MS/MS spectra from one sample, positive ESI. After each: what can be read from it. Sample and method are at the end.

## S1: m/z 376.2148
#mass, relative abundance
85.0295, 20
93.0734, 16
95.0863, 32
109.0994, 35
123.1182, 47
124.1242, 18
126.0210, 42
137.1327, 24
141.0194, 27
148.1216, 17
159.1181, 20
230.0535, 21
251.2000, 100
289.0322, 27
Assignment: Ion formula probably C18H34NO5S+. RT 2.6 min.

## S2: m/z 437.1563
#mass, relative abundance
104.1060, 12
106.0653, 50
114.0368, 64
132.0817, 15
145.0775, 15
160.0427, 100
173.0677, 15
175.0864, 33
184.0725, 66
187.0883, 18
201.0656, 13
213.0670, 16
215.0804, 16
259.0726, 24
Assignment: By mass alone: 106.0653 C7H8N+, 104.1060 C5H14NO+. RT 2.7 min.

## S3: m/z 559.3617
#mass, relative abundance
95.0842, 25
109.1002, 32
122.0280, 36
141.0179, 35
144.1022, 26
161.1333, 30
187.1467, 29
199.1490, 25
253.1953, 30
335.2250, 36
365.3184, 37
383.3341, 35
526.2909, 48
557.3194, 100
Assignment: Ion formula probably C33H51O7+. Much of the strong signal is not assigned to this ion. RT 2.7 min.

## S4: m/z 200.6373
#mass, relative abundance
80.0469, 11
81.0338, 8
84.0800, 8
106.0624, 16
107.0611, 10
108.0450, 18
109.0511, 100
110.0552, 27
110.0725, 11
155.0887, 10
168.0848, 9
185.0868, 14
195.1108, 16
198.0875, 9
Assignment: No annotation. RT 2.7 min.

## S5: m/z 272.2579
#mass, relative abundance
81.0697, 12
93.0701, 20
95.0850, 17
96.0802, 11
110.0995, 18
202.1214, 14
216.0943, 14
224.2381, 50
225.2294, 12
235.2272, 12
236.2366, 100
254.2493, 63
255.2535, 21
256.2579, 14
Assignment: C16H34NO2+; most likely C16H33NO2 as [M+H]+. No structure assigned. RT 2.8 min.

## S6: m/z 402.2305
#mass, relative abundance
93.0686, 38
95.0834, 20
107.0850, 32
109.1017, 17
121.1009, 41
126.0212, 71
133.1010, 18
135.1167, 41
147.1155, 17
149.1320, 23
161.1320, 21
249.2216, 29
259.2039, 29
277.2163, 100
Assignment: Tentatively the lipid FA 18:3;O amide of taurine (C20H35NO5S, [M+H]+). Confidence 0.60. RT 2.8 min.
Annotated peaks: 277.2163: C18H29O2+ | 259.2039: C18H27O+ | 249.2216: C17H29O+ | 161.1320: C12H17+ | 149.1320: C11H17+ | 135.1167: C10H15+ | 133.1010: C10H13+ | 126.0212: C2H8NO3S+ | 121.1009: C9H13+ | 109.1017: C8H13+ | 107.0850: C8H11+

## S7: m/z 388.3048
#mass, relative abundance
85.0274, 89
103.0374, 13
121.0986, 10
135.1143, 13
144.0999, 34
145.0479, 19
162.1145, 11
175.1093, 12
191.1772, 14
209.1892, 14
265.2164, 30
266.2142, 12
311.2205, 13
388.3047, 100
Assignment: Ion formula probably C21H42NO5+. RT 2.8 min.

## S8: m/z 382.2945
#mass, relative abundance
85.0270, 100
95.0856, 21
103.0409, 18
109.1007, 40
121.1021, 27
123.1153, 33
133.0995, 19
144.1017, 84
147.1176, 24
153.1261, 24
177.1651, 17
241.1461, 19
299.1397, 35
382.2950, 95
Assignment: Ion formula probably C22H40NO4+. RT 2.9 min.

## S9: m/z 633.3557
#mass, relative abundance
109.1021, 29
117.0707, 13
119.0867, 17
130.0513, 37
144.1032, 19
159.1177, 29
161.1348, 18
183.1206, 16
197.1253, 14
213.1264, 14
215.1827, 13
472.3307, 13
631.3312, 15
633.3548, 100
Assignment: Not annotated. RT 3.0 min.

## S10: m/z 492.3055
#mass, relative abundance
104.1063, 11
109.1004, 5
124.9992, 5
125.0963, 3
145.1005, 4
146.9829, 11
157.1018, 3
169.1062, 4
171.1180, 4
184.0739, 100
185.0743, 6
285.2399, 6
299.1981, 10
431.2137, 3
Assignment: Probably LPC 16:2, C24H46NO7P, as [M+H]+. Confidence 0.83. RT 3.0 min.
Annotated peaks: 299.1981: C13H32O5P+ | 184.0739: C5H15NO4P+ | 146.9829: C4H4O4P+ | 145.1005: C11H13+ | 124.9992: C2H6O4P+ | 109.1004: C8H13+ | 104.1063: C5H14NO+

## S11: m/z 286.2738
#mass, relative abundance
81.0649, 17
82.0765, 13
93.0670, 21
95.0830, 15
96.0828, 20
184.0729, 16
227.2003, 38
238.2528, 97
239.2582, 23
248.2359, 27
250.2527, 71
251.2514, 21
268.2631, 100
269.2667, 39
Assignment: C17H36NO2+; most likely C17H35NO2 as [M+H]+. No structure assigned. Confidence 0.76. RT 3.0 min.
Annotated peaks: 268.2631: C17H34NO+ | 250.2527: C17H32N+ | 238.2528: C16H32N+ | 227.2003: C14H27O2+

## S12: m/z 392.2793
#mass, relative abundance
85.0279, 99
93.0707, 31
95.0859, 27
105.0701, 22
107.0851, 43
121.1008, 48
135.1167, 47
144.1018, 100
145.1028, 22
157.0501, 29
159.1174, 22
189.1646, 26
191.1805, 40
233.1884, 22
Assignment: Tentatively the lipid CAR 16:3;O (C23H39NO5, [M+H-H2O]+). Confidence 0.64. RT 3.0 min.
Annotated peaks: 233.1884: C16H25O+ | 159.1174: C12H15+ | 157.0501: C7H9O4+ | 144.1018: C7H14NO2+ | 135.1167: C10H15+ | 121.1008: C9H13+ | 107.0851: C8H11+ | 105.0701: C8H9+ | 95.0859: C7H11+ | 85.0279: C4H5O2+

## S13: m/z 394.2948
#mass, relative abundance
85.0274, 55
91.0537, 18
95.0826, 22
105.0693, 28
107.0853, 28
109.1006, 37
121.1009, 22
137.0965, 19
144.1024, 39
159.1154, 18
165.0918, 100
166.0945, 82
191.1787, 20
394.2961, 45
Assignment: Ion formula probably C23H40NO4+. Confidence 0.80. RT 3.1 min.
Annotated peaks: 394.2961: C23H40NO4+ (precursor) | 191.1787: C14H23+ | 144.1024: C7H14NO2+ | 137.0965: C9H13O+ | 121.1009: C9H13+ | 109.1006: C8H13+ | 107.0853: C8H11+ | 105.0693: C8H9+ | 91.0537: C7H7+ | 85.0274: C4H5O2+

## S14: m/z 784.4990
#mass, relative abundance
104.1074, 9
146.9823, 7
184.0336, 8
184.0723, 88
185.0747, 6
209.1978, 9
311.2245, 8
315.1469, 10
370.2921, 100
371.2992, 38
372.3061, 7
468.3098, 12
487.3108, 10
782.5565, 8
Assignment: By mass alone: 104.1074 C5H14NO+. RT 3.1 min.

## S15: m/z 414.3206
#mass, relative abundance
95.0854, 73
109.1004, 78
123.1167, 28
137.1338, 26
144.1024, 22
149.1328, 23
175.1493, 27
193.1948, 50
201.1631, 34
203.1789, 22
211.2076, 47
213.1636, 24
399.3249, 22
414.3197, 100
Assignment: Ion formula probably C23H44NO5+. Confidence 0.53. RT 3.1 min.
Annotated peaks: 414.3197: C23H44NO5+ (precursor) | 213.1636: C16H21+ | 203.1789: C15H23+ | 201.1631: C15H21+ | 193.1948: C14H25+ | 149.1328: C11H17+ | 144.1024: C7H14NO2+ | 123.1167: C9H15+ | 109.1004: C8H13+ | 95.0854: C7H11+

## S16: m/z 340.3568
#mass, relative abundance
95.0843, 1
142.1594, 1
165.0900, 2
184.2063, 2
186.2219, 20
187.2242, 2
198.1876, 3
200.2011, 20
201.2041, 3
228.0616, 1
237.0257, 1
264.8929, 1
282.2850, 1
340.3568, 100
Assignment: Ion formula probably C22H46NO+. A better scan would help confirm this. Confidence 0.88. RT 3.2 min.
Annotated peaks: 340.3568: C22H46NO+ (precursor) | 200.2011: C12H26NO+ | 186.2219: C12H28N+ | 184.2063: C12H26N+ | 142.1594: C9H20N+

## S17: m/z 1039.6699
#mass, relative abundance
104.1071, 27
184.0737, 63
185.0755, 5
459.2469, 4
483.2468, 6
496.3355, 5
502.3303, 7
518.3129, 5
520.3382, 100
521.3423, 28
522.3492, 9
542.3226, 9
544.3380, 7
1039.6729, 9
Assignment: Ion formula probably C52H101N2O14P2+. Much of the strong signal is not assigned to this ion. RT 3.4 min.

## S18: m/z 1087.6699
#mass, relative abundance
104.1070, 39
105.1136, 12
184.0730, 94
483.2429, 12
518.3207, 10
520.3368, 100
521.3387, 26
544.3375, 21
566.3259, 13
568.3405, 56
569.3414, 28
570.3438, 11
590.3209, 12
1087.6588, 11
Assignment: The ion is C56H101N2O14P2+. Another ion of the same compound would help confirm this. Much of the strong signal is not assigned to this ion. RT 3.4 min.

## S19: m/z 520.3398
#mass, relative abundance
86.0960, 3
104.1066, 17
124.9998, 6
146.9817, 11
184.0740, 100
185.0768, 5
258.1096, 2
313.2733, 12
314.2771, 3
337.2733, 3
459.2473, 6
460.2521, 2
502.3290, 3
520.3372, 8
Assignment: The ion is C26H51NO7P+. A better scan would help confirm this. RT 3.5 min.

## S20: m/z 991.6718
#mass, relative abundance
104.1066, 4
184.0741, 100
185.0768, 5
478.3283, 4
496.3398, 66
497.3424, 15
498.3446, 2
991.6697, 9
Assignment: The ion is C48H101N2O14P2+. RT 3.5 min.

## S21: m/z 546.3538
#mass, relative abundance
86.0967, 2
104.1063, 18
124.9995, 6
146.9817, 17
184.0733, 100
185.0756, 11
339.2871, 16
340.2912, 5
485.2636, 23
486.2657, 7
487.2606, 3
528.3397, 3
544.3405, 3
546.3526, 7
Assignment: Probably LPC 20:3, C28H52NO7P, as [M+H]+. A better scan would help confirm this. Confidence 0.71. RT 3.7 min.
Annotated peaks: 546.3526: C28H53NO7P+ (precursor) | 339.2871: C21H39O3+ | 184.0733: C5H15NO4P+ | 124.9995: C2H6O4P+ | 104.1063: C5H14NO+

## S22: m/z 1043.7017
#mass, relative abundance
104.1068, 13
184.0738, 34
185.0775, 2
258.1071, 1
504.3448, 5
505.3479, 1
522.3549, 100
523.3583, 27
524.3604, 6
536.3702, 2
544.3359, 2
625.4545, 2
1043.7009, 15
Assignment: The ion is C52H105N2O14P2+. Much of the strong signal is not assigned to this ion. RT 3.8 min.

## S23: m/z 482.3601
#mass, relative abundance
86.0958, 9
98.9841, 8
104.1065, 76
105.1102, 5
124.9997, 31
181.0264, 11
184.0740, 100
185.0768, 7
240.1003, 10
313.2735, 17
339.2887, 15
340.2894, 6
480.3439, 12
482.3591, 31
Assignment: Probably LPC O-16:0, C24H52NO6P, as [M+H]+. Confidence 0.75. RT 3.8 min.
Annotated peaks: 482.3591: C24H53NO6P+ (precursor) | 339.2887: C21H39O3+ | 313.2735: C19H37O3+ | 181.0264: C5H10O5P+ | 124.9997: C2H6O4P+ | 104.1065: C5H14NO+ | 98.9841: H4O4P+ | 86.0958: C5H12N+

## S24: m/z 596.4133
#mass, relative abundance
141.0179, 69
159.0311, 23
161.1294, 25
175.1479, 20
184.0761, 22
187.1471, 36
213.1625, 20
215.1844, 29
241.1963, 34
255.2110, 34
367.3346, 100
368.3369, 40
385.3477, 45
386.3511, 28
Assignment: Ion formula probably C33H58NO8+. Confidence 0.84. RT 3.9 min.
Annotated peaks: 385.3477: C27H45O+ | 367.3346: C27H43+ | 255.2110: C19H27+ | 213.1625: C16H21+ | 187.1471: C14H19+ | 184.0761: C12H10NO+ | 175.1479: C13H19+ | 159.0311: C9H5NO2+• | 141.0179: C6H5O4+

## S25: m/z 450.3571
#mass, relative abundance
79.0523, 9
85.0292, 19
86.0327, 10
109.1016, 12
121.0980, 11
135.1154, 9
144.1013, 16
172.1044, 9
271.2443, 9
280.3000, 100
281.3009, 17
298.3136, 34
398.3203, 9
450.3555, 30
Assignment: Ion formula probably C27H48NO4+. Confidence 0.82. RT 4.0 min.
Annotated peaks: 450.3555: C27H48NO4+ (precursor) | 280.3000: C19H38N+ | 144.1013: C7H14NO2+ | 109.1016: C8H13+ | 85.0292: C4H5O2+

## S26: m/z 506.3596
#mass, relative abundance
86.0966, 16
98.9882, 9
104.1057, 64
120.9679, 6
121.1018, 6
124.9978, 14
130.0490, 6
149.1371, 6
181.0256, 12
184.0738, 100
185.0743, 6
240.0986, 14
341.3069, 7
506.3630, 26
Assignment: Probably LPC O-18:2, C26H52NO6P, as [M+H]+. A better scan would help confirm this. Confidence 0.71. RT 4.0 min.
Annotated peaks: 506.3630: C26H53NO6P+ (precursor) | 240.0986: C8H19NO5P+ | 184.0738: C5H15NO4P+ | 181.0256: C5H10O5P+ | 130.0490: C5H8NO3+ | 121.1018: C9H13+ | 120.9679: C2H2O4P+ | 86.0966: C5H12N+

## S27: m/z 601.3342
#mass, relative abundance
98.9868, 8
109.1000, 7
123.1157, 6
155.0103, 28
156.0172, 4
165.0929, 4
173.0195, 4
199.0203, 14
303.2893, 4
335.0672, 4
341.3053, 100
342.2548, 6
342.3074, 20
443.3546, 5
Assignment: Probably LPI 18:0, C27H53O12P, as [M+H]+. A better scan would help confirm this. Confidence 0.71. RT 4.1 min.
Annotated peaks: 341.3053: C21H41O3+ | 303.2893: C18H39O3+ | 155.0103: C3H8O5P+ | 123.1157: C9H15+ | 109.1000: C8H13+

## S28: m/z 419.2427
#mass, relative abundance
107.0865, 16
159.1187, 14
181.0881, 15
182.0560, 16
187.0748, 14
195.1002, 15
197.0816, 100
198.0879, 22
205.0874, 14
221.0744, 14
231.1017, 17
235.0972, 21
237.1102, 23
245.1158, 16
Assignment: The ion is C24H35O6+. A better scan would help confirm this. RT 4.1 min.

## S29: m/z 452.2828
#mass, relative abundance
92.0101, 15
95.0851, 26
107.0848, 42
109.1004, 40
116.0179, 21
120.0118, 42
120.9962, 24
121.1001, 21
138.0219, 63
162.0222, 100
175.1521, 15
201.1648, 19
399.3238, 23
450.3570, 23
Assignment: Ion formula probably C25H42NO4S+. A better scan would help confirm this. Confidence 0.76. RT 4.1 min.
Annotated peaks: 175.1521: C10H23S+ | 162.0222: C5H8NO3S+ | 138.0219: C3H8NO3S+ | 121.1001: C9H13+ | 120.0118: C3H6NO2S+ | 109.1004: C8H13+ | 107.0848: C8H11+ | 95.0851: C7H11+

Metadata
Sample origin: Mus musculus
Mass spectrometer: impact
Run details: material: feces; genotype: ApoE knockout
Dataset: ApoE-Knockout Mice Hypoxia Antibiotics
